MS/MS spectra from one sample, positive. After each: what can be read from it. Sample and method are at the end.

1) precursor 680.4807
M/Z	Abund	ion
57.0709	100	C4H9+ from *C(C)(C)C
91.0549	5	C7H7+
115.9084	4
218.1390	4
251.0464	7
327.0789	63	C18H16O4P+
383.1413	27	C22H24O4P+
439.2043	42	C26H32O4P+
495.2669	84	C30H40O4P+
551.3294	16	C34H48O4P+
663.4551	76	C42H64O4P+
What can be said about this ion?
Likely Tris(2,4-di-tert-butylphenyl)phosphate, CC(C)(C)c1ccc(OP(=O)(Oc2ccc(C(C)(C)C)cc2C(C)(C)C)Oc2ccc(C(C)(C)C)cc2C(C)(C)C)c(C(C)(C)C)c1 (C42H63O4P, [M+NH4]+). Confidence 0.73. It comes off at 14.6 min.
Structure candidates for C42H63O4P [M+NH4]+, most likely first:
Tris(2,4-di-tert-butylphenyl)phosphate, CC(C)(C)c1ccc(OP(=O)(Oc2ccc(C(C)(C)C)cc2C(C)(C)C)Oc2ccc(C(C)(C)C)cc2C(C)(C)C)c(C(C)(C)C)c1 (0.73)
other (0.27)

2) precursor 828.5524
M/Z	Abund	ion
55.0553	9	C4H7+
56.0505	7	C3H6N+
57.0709	33	C4H9+
67.0552	27	C5H7+
69.0708	7	C5H9+
71.0738	23
71.0865	15	C5H11+
79.0551	16	C6H7+
81.0707	16	C6H9+
83.0863	7	C6H11+
85.1020	8	C6H13+
86.0973	100	C5H12N+
91.0550	23	C7H7+
93.0706	13	C7H9+
95.0864	18	C7H11+
105.0706	8	C8H9+
107.0863	5	C8H11+
109.1017	5	C8H13+
117.0706	7	C9H9+
125.0003	5
131.0860	5	C10H11+
146.9821	73	C2H5NaO4P+
184.0742	6
645.4795	5
828.5522	40	precursor
Identity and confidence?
Likely the lipid PC 38:6 (C46H80NO8P, [M+Na]+). Confidence 0.84. It comes off at 14.6 min.

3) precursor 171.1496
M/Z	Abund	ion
55.0552	23	C4H7+
72.0453	100	C3H6NO+
83.0864	19	C6H11+
89.0718	88	C3H9N2O+
171.1496	89	precursor
What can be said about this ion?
C9H19N2O+; most likely C9H18N2O as [M+H]+. No structure assigned. Confidence 0.89. It comes off at 15.0 min.
Structure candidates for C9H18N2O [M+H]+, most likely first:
3-Cyclohexyl-1,1-dimethylurea, CN(C)C(=O)NC1CCCCC1 (0.28)
other (0.72)

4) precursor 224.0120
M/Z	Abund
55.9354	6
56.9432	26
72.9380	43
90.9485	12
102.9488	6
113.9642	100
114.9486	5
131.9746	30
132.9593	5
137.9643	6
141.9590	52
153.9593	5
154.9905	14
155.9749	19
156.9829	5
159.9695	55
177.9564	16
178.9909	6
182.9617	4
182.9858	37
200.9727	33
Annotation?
Likely inorganic or metal-containing ion. Confidence 0.80. It comes off at 14.7 min.

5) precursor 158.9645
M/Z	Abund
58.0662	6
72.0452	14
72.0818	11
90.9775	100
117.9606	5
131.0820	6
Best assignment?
No formula scored well. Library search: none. It comes off at 15.0 min.

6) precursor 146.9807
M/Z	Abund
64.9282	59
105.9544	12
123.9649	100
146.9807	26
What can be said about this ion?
Likely inorganic or metal-containing ion. Confidence 0.80. It comes off at 14.7 min.

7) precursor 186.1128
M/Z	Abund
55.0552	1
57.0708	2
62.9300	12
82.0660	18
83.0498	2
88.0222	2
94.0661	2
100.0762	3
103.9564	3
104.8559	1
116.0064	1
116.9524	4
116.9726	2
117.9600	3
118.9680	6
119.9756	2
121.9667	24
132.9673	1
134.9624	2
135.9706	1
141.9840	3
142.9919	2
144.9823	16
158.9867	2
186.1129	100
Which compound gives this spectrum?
Likely inorganic or metal-containing ion. A better scan would help confirm this. Confidence 0.77. It comes off at 14.8 min.

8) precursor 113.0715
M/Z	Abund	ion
58.0662	100	C3H8N+
69.0708	42
83.0611	77	C4H7N2+
84.0895	38
Which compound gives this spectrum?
Best ion formula, uncertain: C5H9N2O+. Confidence 0.50. It comes off at 15.0 min.

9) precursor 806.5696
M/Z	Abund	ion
60.0817	18	C3H10N+
71.0738	7
86.0973	63	C5H12N+
125.0003	26	C2H6O4P+
146.9822	6
184.0738	100	C5H15NO4P+
806.5676	15	precursor
Annotation?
Likely the lipid PC 38:6 (C46H80NO8P, [M+H]+). Confidence 0.81. It comes off at 14.8 min.

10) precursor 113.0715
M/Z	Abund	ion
55.0553	58	C4H7+
58.0661	94	C3H8N+
69.0708	69
70.0659	66	C4H8N+
79.0550	77
83.0612	100	C4H7N2+
83.0862	53
84.0895	49
96.0816	55
113.0712	42	precursor
Annotation?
C5H9N2O+; most likely C5H8N2O as [M+H]+. No structure assigned. Confidence 0.85. It comes off at 14.6 min.

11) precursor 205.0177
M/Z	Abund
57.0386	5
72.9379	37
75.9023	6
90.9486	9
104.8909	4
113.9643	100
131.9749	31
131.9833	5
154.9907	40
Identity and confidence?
Likely inorganic or metal-containing ion. Confidence 0.80. It comes off at 14.7 min.

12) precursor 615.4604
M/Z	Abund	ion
67.0551	12	C5H7+
130.8556	5
337.2359	32	C18H34NaO4+
356.9434	6
401.6844	6
465.9742	6
615.4631	100	precursor
Best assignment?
Best ion formula, uncertain: C36H64NaO6+. A better scan would help confirm this. Confidence 0.70. It comes off at 14.6 min.

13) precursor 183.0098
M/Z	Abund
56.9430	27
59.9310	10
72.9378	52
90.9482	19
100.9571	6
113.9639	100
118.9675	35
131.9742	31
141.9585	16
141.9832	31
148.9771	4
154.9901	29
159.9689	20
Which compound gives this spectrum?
Likely inorganic or metal-containing ion. Confidence 0.80. It comes off at 15.0 min.

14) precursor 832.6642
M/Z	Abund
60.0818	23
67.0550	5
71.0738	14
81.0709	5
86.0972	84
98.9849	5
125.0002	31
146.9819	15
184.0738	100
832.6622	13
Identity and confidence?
No formula scored well. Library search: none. It comes off at 14.9 min.

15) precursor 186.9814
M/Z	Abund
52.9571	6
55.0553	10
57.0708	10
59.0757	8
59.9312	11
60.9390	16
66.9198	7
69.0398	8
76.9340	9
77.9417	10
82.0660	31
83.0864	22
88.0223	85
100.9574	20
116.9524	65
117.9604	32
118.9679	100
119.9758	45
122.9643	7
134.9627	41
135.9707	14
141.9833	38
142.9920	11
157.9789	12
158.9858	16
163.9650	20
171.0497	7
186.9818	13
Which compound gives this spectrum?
Likely inorganic or metal-containing ion. Confidence 0.80. It comes off at 14.8 min.

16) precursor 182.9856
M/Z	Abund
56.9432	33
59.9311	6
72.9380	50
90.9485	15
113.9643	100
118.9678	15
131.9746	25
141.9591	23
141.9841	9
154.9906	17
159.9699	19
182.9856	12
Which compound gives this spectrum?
Likely inorganic or metal-containing ion. Confidence 0.80. It comes off at 14.7 min.

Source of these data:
Mass spectrometer: Q Exactive
Preparation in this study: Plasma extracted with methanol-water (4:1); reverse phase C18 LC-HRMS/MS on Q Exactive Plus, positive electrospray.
Run type: pooled QC
Method: C18 positive, Q Exactive Plus
Project: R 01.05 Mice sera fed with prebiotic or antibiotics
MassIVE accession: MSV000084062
